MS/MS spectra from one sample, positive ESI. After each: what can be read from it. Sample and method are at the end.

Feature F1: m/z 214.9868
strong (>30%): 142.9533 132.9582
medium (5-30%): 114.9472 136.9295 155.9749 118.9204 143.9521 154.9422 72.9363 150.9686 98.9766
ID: Likely inorganic or metal-containing ion. RT = 42 s

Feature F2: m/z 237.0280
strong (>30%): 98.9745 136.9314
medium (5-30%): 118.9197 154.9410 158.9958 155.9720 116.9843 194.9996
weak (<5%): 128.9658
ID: Likely inorganic or metal-containing ion. RT = 41 s

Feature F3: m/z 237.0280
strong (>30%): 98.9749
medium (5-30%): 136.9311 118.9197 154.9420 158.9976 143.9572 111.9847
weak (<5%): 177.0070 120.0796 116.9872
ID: Likely inorganic or metal-containing ion. RT = 58 s

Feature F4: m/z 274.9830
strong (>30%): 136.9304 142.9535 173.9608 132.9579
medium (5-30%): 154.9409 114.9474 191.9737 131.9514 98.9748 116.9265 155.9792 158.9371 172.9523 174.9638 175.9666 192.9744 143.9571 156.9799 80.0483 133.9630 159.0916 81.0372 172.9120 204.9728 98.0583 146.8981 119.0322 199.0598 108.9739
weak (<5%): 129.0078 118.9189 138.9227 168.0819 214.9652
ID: Likely inorganic or metal-containing ion. RT = 57 s

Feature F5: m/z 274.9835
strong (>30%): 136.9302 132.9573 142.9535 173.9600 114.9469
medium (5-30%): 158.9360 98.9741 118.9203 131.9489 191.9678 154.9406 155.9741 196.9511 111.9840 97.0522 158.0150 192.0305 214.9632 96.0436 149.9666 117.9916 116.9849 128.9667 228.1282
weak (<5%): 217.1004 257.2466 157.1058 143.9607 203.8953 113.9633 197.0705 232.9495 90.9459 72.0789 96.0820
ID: Likely inorganic or metal-containing ion. RT = 49 s

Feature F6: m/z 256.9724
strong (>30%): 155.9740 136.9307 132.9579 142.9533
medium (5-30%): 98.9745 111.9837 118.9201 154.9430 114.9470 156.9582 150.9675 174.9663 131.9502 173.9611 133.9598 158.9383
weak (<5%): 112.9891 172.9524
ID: Likely inorganic or metal-containing ion. RT = 42 s

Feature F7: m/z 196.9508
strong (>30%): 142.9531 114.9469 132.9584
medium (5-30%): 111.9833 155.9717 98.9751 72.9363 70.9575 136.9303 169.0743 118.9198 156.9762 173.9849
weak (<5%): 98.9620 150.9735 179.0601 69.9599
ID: Likely inorganic or metal-containing ion. RT = 46 s

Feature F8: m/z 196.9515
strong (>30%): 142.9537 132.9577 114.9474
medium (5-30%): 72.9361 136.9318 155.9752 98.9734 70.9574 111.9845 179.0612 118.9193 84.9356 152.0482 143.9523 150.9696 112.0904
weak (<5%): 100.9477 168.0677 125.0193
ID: Likely inorganic or metal-containing ion. RT = 43 s

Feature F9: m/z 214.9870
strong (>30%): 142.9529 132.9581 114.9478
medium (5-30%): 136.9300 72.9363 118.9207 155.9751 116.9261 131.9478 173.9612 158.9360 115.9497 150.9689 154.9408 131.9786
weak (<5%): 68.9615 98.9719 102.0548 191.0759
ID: Likely inorganic or metal-containing ion. RT = 44 s

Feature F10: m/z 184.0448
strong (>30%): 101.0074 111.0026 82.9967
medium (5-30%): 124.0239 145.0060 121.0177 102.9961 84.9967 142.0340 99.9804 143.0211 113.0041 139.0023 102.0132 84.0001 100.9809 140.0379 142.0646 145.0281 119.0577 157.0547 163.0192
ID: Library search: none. No formula scored well. Mass differences fit C2H4O2 to 124.0239. RT = 38 s

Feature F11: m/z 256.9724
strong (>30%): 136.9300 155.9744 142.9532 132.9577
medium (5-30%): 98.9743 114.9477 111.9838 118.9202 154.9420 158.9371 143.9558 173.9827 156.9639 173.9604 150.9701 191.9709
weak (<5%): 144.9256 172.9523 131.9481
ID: Likely inorganic or metal-containing ion. RT = 41 s

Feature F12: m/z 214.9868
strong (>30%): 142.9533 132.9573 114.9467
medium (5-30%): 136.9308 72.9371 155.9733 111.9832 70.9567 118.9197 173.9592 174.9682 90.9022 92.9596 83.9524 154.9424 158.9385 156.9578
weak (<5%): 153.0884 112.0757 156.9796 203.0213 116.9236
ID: Likely inorganic or metal-containing ion. RT = 45 s

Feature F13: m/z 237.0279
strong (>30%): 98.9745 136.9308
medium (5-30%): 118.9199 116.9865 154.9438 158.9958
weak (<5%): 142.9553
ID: Likely inorganic or metal-containing ion. RT = 41 s

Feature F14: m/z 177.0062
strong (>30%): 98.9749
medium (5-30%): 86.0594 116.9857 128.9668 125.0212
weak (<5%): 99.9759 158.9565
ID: Likely inorganic or metal-containing ion. RT = 55 s

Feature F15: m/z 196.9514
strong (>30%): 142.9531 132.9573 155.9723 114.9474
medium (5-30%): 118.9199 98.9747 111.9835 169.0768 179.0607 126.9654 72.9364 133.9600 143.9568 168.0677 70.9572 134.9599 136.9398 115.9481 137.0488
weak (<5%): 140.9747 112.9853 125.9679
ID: Likely inorganic or metal-containing ion. RT = 45 s

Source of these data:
Organism or sample type: Pseudomonas aeruginosa
Acquired on: impact
Sample: porcine gastric mucin: none; medium: SCFM1 artificial sputum medium; setting: static 24-well plate, 37 C; strain: PAO1; time: 72 h
Title: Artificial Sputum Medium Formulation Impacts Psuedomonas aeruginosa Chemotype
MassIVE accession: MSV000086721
